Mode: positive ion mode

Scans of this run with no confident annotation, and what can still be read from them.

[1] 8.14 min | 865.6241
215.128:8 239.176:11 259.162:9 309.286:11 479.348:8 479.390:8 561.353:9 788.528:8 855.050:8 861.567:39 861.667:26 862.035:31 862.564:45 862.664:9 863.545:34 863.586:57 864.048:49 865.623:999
Ion formula probably C44H90NaO14+. This ion alone may not settle the call.

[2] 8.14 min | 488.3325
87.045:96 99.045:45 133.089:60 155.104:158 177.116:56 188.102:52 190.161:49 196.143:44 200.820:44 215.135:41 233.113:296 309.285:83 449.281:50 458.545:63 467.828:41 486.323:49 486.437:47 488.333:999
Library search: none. Formula: undetermined. Low-mass fragments fit 99.045 C5H7O2+, 87.045 C4H7O2+.

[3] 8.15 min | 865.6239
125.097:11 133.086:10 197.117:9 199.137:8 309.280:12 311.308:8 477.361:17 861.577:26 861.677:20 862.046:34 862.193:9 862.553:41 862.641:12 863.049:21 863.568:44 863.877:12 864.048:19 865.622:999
Ion formula probably C44H90NaO14+. This ion alone may not settle the call.

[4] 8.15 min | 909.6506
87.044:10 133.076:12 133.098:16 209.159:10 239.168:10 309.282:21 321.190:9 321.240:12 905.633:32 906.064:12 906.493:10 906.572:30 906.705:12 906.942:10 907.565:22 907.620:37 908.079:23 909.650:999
Ion formula probably C46H94NaO15+. This ion alone may not settle the call.

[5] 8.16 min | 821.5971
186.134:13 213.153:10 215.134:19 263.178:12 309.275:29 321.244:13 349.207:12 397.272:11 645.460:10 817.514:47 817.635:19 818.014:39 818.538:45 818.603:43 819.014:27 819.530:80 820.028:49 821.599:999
Ion formula probably C42H86NaO13+. This ion alone may not settle the call.

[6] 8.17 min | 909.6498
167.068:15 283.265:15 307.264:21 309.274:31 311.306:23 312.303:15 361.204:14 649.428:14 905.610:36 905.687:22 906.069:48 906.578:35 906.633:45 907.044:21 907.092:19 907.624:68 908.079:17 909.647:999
Ion formula probably C46H94NaO15+. This ion alone may not settle the call.

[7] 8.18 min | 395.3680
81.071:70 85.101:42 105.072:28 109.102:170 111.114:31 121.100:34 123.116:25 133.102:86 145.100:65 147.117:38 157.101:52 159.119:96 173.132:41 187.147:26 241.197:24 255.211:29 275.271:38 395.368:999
Ion formula C29H47+; adduct and structure open. This scan alone may not settle the call.

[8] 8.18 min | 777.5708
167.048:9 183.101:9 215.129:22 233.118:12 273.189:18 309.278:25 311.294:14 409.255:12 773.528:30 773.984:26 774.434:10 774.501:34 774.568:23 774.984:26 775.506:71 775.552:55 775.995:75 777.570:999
Ion formula probably C40H82NaO12+. This ion alone may not settle the call.

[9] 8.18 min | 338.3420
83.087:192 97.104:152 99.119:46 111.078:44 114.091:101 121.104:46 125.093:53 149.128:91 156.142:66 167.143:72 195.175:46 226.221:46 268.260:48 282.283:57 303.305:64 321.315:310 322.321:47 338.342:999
Ion formula C22H44NO+; adduct and structure open. This scan alone may not settle the call.

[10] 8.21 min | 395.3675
81.070:84[C6H9+] 85.102:24[C6H13+] 95.086:23[C7H11+] 123.117:21[C9H15+] 131.086:31[C10H11+] 133.101:64[C10H13+] 145.100:146[C11H13+] 147.116:60[C11H15+] 157.103:22 159.117:106[C12H15+] 161.133:32[C12H17+] 173.132:49[C13H17+] 199.148:26[C15H19+] 213.164:26[C16H21+] 241.196:28[C18H25+] 255.210:35 275.273:39 395.368:999[C29H47+ precursor]
Ion formula probably C29H47+. Class: Steroids and steroid derivatives. Confidence 0.88.
Ranked candidates: 0.19 Ikshusterol, CCC(CCC(C)C1CCC2C3C(O)C=C4CC(O)CCC4(C)C3CCC12C)C(C)C as [M+H-2H2O]+ | 0.04 Stigmast-4-ene-3,6-diol, CCC(CCC(C)C1CCC2C3CC(O)C4=CC(O)CCC4(C)C3CCC12C)C(C)C as [M+H-2H2O]+ | 0.04 CCC(CCC(C)C1CCC2C3C=CC4=CC=CCC4(C)C3CCC12C)C(C)C as [M+H]+ | 0.73 other

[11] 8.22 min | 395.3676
81.070:71[C6H9+] 85.102:35[C6H13+] 95.086:31[C7H11+] 97.101:26[C7H13+] 105.069:24[C8H9+] 123.117:25[C9H15+] 133.100:66[C10H13+] 145.101:144[C11H13+] 147.117:64[C11H15+] 157.101:32[C12H13+] 159.117:119[C12H15+] 161.132:30[C12H17+] 173.132:39[C13H17+] 199.146:26 201.165:26 213.164:28[C16H21+] 255.212:29 395.367:999[C29H47+ precursor]
Ion formula probably C29H47+. Class: Steroids and steroid derivatives. Confidence 0.88.
Ranked candidates: 0.19 Ikshusterol, CCC(CCC(C)C1CCC2C3C(O)C=C4CC(O)CCC4(C)C3CCC12C)C(C)C as [M+H-2H2O]+ | 0.04 Stigmast-4-ene-3,6-diol, CCC(CCC(C)C1CCC2C3CC(O)C4=CC(O)CCC4(C)C3CCC12C)C(C)C as [M+H-2H2O]+ | 0.04 CCC(CCC(C)C1CCC2C3C=CC4=CC=CCC4(C)C3CCC12C)C(C)C as [M+H]+ | 0.73 other

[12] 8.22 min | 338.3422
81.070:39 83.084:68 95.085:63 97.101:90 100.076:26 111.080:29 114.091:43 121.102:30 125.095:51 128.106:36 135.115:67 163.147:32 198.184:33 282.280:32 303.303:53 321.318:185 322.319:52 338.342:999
Ion formula C22H44NO+; adduct and structure open. This scan alone may not settle the call.

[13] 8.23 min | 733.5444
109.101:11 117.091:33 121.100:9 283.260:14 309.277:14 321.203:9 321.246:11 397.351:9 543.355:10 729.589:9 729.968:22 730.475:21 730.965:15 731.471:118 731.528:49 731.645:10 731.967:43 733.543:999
Ion formula probably C38H78NaO11+. This ion alone may not settle the call.

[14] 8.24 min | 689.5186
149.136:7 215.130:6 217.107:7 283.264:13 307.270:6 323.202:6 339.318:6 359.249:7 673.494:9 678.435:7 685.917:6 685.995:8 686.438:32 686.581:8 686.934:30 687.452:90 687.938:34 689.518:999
Ion formula C36H74NaO10+; adduct and structure open. This ion alone may not settle the call.

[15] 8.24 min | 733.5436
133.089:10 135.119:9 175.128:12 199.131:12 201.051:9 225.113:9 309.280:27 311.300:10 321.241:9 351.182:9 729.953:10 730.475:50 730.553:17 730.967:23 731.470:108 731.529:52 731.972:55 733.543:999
Ion formula probably C38H78NaO11+. This ion alone may not settle the call.

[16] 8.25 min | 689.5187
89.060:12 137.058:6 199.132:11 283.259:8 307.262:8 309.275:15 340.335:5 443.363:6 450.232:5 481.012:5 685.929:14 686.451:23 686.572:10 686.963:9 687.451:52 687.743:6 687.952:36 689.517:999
Ion formula C36H74NaO10+; adduct and structure open. This ion alone may not settle the call.

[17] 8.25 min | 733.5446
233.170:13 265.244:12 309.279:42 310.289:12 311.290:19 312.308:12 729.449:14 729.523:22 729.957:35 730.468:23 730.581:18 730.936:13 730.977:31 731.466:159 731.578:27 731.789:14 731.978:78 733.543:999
Ion formula probably C38H78NaO11+. This ion alone may not settle the call.

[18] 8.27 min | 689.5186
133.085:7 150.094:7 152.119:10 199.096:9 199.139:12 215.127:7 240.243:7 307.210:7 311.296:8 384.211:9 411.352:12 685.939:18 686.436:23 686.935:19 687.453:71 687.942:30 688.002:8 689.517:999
Ion formula probably C36H74NaO10+. This ion alone may not settle the call.

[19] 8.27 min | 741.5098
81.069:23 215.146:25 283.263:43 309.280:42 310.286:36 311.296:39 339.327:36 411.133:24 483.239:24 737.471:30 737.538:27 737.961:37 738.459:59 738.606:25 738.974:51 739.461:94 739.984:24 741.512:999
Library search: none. Formula: undetermined.

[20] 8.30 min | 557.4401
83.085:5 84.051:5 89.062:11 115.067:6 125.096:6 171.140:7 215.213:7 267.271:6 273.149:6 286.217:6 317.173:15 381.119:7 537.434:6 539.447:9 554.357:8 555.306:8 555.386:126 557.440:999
Ion formula probably C30H62NaO7+. This ion alone may not settle the call.

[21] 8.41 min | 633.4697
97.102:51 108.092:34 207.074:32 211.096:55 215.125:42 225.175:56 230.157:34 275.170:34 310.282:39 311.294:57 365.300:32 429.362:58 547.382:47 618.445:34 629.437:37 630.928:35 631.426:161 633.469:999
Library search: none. Formula: undetermined. Low-mass fragments fit 97.102 C7H13+.

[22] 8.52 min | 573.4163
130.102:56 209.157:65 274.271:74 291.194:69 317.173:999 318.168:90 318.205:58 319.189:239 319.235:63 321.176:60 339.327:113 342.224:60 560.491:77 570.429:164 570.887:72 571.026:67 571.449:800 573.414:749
Ion formula probably C35H57O6+. This scan alone may not settle the call.

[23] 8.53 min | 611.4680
149.130:43 241.199:45 423.362:999[C30H47O+] 424.365:244 425.368:84 608.393:55 609.395:108 611.465:74[C39H63O5+ precursor]
Ion C39H63O5+, likely [M+H]+ of C39H62O5; structure open. Class: Prenol lipids. This scan alone may not settle the call. Confidence 0.81.

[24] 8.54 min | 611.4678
121.103:56 123.118:45[C9H15+] 149.129:51 195.150:46 205.197:50 217.196:48[C16H25+] 261.224:47 283.270:57 423.363:999[C30H47O+] 424.366:375 425.377:82[C30H49O+] 608.438:65 608.489:61 608.906:45 609.368:114 609.442:62 609.472:89 611.469:153[C39H63O5+ precursor]
Ion formula probably C39H63O5+. Confidence 0.55.

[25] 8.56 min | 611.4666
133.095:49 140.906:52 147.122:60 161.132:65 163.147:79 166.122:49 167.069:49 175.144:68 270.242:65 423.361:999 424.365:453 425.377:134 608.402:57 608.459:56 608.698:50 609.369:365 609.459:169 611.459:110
Ion formula probably C39H63O5+.
